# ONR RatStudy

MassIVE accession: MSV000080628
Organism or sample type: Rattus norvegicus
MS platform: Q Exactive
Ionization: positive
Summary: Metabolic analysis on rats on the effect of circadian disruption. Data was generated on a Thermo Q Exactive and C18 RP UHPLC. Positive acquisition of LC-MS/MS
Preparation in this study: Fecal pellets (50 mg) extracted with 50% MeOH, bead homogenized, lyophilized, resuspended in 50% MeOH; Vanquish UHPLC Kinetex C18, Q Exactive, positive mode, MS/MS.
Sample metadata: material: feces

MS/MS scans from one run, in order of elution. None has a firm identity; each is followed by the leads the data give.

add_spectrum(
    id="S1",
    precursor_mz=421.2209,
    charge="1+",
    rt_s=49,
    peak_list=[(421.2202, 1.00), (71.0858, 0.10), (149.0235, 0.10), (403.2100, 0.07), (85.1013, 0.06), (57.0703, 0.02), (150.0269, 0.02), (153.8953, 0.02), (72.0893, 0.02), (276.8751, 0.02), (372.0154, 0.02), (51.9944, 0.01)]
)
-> Best ion formula, uncertain: C21H34NaO7+. A better scan would help confirm this. (p = 0.71).
Peak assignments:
- 51.9944 = C3O+•
- 57.0703 = C4H9+
- 71.0858 = C5H11+
- 85.1013 = C6H13+
- 149.0235 = C8H5O3+
- 403.2100 = C21H32NaO6+ loss of H2O
- 421.2202 = C21H34NaO7+ (precursor)

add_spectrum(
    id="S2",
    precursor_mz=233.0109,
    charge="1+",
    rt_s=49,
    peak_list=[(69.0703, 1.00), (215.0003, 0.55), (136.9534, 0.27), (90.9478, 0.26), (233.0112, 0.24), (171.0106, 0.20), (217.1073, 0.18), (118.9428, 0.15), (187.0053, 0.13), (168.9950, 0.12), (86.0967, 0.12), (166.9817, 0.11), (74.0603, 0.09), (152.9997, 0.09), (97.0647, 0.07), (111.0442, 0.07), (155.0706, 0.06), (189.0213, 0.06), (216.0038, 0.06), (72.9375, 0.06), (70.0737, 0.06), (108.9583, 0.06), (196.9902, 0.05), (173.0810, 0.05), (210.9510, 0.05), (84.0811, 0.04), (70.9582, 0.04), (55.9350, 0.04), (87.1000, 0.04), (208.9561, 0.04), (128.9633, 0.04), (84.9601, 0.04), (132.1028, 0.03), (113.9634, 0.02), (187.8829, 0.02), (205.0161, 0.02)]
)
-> Likely iron adduct ion: FeC7H13O5+. (p = 0.81)

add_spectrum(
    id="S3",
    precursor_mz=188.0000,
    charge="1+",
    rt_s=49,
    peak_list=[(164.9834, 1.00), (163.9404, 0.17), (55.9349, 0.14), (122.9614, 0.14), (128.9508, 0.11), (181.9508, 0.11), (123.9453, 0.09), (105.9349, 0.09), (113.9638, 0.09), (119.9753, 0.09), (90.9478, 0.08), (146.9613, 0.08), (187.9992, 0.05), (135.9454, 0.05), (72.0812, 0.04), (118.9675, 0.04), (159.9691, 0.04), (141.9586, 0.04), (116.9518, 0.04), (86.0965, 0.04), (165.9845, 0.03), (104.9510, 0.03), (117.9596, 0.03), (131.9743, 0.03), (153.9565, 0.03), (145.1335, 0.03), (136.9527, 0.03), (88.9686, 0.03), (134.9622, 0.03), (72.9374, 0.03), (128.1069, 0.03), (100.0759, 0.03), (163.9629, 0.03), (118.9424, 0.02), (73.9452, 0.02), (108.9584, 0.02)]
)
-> Reads as inorganic or metal-containing ion. (p = 0.80)

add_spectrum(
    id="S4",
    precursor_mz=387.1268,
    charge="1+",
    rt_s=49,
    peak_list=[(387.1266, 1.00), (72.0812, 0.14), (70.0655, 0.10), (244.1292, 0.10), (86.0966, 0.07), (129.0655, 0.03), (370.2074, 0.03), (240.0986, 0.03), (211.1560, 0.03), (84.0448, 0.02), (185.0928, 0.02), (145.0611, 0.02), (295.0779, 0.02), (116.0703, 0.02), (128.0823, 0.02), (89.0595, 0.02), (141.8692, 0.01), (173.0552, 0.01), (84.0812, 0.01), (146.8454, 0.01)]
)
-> Small ions: 173.0552 C6H9N2O4+, 129.0655 C5H9N2O2+, 116.0703 C5H10NO2+, 89.0595 C4H9O2+, 86.0966 C5H12N+, 84.0812 C5H10N+, 84.0448 C4H6NO+, 72.0812 C4H10N+, 70.0655 C4H8N+. Formula: undetermined. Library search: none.

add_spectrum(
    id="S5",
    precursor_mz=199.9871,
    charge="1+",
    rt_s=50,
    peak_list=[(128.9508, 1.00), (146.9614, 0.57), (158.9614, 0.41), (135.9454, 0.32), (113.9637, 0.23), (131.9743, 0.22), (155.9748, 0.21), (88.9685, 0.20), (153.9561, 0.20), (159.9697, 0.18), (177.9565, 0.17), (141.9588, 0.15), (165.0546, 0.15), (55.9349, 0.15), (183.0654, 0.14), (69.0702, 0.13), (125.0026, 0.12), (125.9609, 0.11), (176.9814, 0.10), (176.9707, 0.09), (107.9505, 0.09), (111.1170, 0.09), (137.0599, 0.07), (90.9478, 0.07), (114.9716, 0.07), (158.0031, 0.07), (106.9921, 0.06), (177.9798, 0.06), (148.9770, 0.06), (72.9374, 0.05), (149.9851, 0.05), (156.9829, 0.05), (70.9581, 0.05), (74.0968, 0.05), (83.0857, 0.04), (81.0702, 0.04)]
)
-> Reads as inorganic or metal-containing ion. (p = 0.80)

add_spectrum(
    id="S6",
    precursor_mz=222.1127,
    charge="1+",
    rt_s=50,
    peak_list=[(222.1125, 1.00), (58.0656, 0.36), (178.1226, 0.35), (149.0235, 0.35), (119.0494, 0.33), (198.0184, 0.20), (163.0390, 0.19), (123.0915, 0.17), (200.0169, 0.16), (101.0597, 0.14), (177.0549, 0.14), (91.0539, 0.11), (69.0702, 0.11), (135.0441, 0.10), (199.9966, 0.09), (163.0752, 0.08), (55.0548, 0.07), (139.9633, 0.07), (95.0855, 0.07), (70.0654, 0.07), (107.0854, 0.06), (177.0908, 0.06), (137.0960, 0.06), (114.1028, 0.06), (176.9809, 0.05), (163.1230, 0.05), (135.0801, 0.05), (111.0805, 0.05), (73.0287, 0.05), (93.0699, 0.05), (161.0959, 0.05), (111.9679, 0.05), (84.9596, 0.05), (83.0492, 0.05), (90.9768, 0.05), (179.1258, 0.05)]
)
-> Likely formula C12H15NO3 ([M+H]+, ion C12H16NO3+). (p = 0.90).
Peak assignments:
- 55.0548 = C4H7+
- 58.0656 = C3H8N+
- 69.0702 = C5H9+
- 70.0654 = C4H8N+
- 73.0287 = C3H5O2+
- 83.0492 = C5H7O+
- 91.0539 = C7H7+
- 93.0699 = C7H9+
- 95.0855 = C7H11+
- 101.0597 = C5H9O2+
- 107.0854 = C8H11+
- 111.0805 = C7H11O+
- 119.0494 = C8H7O+
- 135.0441 = C8H7O2+ loss of C4H9NO
- 135.0801 = C9H11O+ loss of C3H5NO2
- 137.0960 = C9H13O+ loss of C3H3NO2
- 149.0235 = C8H5O3+ loss of C4H11N
- 161.0959 = C11H13O+ loss of CH3NO2
- 163.0390 = C9H7O3+ loss of C3H9N
- 163.0752 = C10H11O2+ loss of C2H5NO
- 177.0549 = C10H9O3+ loss of C2H7N
- 177.0908 = C11H13O2+ loss of CH3NO
- 178.1226 = C11H16NO+ loss of CO2
- 222.1125 = C12H16NO3+ (precursor)

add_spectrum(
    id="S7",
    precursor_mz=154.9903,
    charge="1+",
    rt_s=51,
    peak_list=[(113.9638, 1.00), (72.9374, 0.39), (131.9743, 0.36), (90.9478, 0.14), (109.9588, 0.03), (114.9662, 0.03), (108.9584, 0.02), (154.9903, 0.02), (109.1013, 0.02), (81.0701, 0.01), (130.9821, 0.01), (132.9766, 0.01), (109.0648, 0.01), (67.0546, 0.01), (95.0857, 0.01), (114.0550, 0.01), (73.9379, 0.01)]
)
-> Reads as inorganic or metal-containing ion. (p = 0.80)

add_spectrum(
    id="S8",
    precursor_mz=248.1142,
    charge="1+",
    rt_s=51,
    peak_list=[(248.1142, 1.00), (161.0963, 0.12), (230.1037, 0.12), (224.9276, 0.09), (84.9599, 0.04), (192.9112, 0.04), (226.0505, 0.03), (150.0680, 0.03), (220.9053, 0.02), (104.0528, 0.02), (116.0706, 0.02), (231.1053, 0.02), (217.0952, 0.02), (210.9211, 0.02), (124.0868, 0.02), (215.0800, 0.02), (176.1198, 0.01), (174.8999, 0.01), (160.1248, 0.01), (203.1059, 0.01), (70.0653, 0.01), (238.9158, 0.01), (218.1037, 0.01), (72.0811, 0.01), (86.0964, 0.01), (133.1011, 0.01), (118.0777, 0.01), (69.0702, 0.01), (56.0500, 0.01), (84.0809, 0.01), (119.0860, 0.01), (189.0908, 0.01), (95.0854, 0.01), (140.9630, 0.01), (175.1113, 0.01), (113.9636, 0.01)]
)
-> Best ion formula, uncertain: C11H14N5O2+.

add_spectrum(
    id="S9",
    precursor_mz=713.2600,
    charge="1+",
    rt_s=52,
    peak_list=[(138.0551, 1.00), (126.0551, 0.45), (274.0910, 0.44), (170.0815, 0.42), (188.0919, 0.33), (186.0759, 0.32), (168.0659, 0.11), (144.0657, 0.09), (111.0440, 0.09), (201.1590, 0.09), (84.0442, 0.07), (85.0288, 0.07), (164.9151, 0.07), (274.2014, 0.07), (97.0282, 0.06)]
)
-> Best ion formula, uncertain: C28H45N2O19+. Class: Organooxygen compounds. (p = 0.77).
Peak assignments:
- 84.0442 = C4H6NO+
- 85.0288 = C4H5O2+
- 97.0282 = C5H5O2+
- 111.0440 = C6H7O2+
- 126.0551 = C6H8NO2+
- 138.0551 = C7H8NO2+
- 144.0657 = C6H10NO3+
- 168.0659 = C8H10NO3+
- 170.0815 = C8H12NO3+
- 186.0759 = C8H12NO4+
- 188.0919 = C8H14NO4+
- 201.1590 = C10H21N2O2+
- 274.0910 = C11H16NO7+
- 274.2014 = C14H28NO4+

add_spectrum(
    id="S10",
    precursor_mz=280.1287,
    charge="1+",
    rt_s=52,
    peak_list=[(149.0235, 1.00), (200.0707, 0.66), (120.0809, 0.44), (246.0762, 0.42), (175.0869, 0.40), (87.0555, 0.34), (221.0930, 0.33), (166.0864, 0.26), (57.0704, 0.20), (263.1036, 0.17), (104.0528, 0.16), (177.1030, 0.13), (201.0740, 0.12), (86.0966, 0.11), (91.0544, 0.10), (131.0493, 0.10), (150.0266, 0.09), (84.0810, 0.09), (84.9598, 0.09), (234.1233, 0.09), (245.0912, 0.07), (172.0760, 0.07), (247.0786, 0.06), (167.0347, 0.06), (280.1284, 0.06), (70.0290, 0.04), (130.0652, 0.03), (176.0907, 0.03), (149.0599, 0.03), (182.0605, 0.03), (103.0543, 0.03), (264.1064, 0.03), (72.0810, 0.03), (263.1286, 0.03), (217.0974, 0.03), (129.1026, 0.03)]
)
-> Likely asparaginyl-phenylalanine, NC(=O)CC(N)C(=O)NC(Cc1ccccc1)C(=O)O or a close isomer (C13H17N3O4, [M+H]+). (p = 0.83).
Peak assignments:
- 57.0704 = C4H9+
- 84.0810 = C5H10N+
- 86.0966 = C5H12N+
- 87.0555 = C3H7N2O+
- 91.0544 = C7H7+
- 120.0809 = C8H10N+
- 131.0493 = C9H7O+
- 149.0235 = C8H5O3+
- 166.0864 = C9H12NO2+
- 167.0347 = C8H7O4+
- 172.0760 = C11H10NO+
- 175.0869 = C10H11N2O+
- 177.1030 = C10H13N2O+
- 200.0707 = C12H10NO2+ loss of CH8N2O2
- 221.0930 = C11H13N2O3+ loss of C2H5NO
- 234.1233 = C12H16N3O2+ loss of CH2O2
- 245.0912 = C13H13N2O3+ loss of H2O + NH3
- 263.1036 = C13H15N2O4+ loss of NH3
- 280.1284 = C13H18N3O4+ (precursor)
Ranked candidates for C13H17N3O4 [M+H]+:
- asparaginyl-phenylalanine, NC(=O)CC(N)C(=O)NC(Cc1ccccc1)C(=O)O: 83%
- none of these: 17%

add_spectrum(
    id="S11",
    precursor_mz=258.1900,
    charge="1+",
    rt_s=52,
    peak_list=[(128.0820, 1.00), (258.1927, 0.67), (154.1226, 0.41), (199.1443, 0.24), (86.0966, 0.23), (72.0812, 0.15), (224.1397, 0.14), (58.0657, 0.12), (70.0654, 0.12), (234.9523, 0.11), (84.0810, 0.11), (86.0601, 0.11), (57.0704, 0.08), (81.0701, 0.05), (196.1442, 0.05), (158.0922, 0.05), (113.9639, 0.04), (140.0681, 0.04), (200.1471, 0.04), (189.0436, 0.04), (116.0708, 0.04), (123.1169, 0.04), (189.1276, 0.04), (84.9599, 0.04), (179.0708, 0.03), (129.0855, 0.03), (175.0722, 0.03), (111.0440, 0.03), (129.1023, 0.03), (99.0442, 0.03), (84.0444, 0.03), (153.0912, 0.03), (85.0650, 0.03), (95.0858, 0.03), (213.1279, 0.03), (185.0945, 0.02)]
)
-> Small ions: 86.0966 C5H12N+, 86.0601 C4H8NO+, 84.0810 C5H10N+, 81.0701 C6H9+, 72.0812 C4H10N+, 70.0654 C4H8N+, 58.0657 C3H8N+, 57.0704 C4H9+. Formula: undetermined. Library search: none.

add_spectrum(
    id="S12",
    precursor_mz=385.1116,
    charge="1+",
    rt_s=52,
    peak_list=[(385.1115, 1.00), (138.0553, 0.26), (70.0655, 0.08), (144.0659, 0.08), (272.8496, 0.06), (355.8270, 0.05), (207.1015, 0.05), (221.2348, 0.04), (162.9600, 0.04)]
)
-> Small ions: 144.0659 C6H10NO3+, 70.0655 C4H8N+. Formula: undetermined. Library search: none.

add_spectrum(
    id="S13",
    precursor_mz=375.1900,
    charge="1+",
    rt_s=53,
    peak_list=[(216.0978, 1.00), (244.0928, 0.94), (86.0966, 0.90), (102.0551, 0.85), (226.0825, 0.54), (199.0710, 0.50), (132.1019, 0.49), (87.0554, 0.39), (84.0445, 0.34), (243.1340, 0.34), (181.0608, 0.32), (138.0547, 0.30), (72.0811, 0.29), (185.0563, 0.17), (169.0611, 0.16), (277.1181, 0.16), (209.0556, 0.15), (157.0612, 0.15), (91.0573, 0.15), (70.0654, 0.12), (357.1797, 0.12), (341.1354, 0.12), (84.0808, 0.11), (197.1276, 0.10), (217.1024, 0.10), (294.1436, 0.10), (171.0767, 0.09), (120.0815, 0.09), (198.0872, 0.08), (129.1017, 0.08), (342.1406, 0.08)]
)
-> [M+H]+ of C15H26N4O7; a weak lead is Asn-Glu-Ile, CCC(C)C(NC(=O)C(CCC(=O)O)NC(=O)C(N)CC(N)=O)C(=O)O or something close to it. (p = 0.52).
Peak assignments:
- 70.0654 = C4H8N+
- 72.0811 = C4H10N+
- 84.0445 = C4H6NO+
- 84.0808 = C5H10N+
- 86.0966 = C5H12N+
- 87.0554 = C3H7N2O+
- 102.0551 = C4H8NO2+
- 120.0815 = C8H10N+
- 129.1017 = C6H13N2O+
- 132.1019 = C6H14NO2+
- 138.0547 = C7H8NO2+
- 157.0612 = C6H9N2O3+
- 169.0611 = C7H9N2O3+
- 171.0767 = C7H11N2O3+
- 181.0608 = C8H9N2O3+
- 185.0563 = C7H9N2O4+
- 197.1276 = C10H17N2O2+
- 198.0872 = C8H12N3O3+
- 199.0710 = C8H11N2O4+
- 216.0978 = C8H14N3O4+
- 226.0825 = C9H12N3O4+
- 243.1340 = C11H19N2O4+
- 244.0928 = C9H14N3O5+
- 277.1181 = C14H17N2O4+ loss of CH10N2O3
- 294.1436 = C14H20N3O4+ loss of CH7NO3
- 357.1797 = C15H25N4O6+ loss of H2O
Ranked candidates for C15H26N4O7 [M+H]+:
- Asn-Glu-Ile, CCC(C)C(NC(=O)C(CCC(=O)O)NC(=O)C(N)CC(N)=O)C(=O)O: 34%
- Asn-Glu-Leu, CC(C)CC(NC(=O)C(CCC(=O)O)NC(=O)C(N)CC(N)=O)C(=O)O: 3%
- none of these: 63%

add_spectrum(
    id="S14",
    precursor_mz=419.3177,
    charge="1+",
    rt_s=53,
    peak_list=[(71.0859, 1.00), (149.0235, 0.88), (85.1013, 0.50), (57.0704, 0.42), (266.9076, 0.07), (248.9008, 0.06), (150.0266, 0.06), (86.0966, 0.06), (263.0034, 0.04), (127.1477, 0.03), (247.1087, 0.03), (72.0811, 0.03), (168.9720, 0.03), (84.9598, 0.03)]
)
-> Likely formula C26H42O4 ([M+H]+, ion C26H43O4+). (p = 0.97).
Peak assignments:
- 57.0704 = C4H9+
- 71.0859 = C5H11+
- 85.1013 = C6H13+
- 149.0235 = C8H5O3+
Ranked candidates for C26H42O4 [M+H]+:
- Diisononyl phthalate, CC(C)CCCCCCOC(=O)c1ccccc1C(=O)OCCCCCCC(C)C: 30%
- Bis(3,5,5-trimethylhexyl) phthalate, CC(CCOC(=O)c1ccccc1C(=O)OCCC(C)CC(C)(C)C)CC(C)(C)C: 5%
- bis(2,4-dimethylheptyl) benzene-1,2-dicarboxylate, CCCC(C)CC(C)COC(=O)c1ccccc1C(=O)OCC(C)CC(C)CCC: 3%
- none of these: 62%

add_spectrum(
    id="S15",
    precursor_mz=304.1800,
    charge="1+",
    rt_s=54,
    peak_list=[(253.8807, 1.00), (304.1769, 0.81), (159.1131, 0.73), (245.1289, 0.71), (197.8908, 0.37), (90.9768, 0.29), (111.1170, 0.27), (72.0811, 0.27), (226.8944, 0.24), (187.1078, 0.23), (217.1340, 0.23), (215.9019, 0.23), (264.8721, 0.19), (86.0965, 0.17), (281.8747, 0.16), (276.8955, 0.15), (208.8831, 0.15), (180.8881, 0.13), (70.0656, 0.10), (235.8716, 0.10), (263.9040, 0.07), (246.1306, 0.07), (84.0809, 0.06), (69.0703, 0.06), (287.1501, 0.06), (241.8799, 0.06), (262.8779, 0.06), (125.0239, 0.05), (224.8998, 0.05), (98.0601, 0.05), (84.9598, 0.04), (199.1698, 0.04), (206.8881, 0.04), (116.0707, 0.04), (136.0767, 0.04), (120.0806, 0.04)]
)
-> Small ions: 111.1170 C8H15+, 86.0965 C5H12N+, 84.0809 C5H10N+, 72.0811 C4H10N+, 70.0656 C4H8N+, 69.0703 C5H9+. Formula: undetermined. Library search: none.
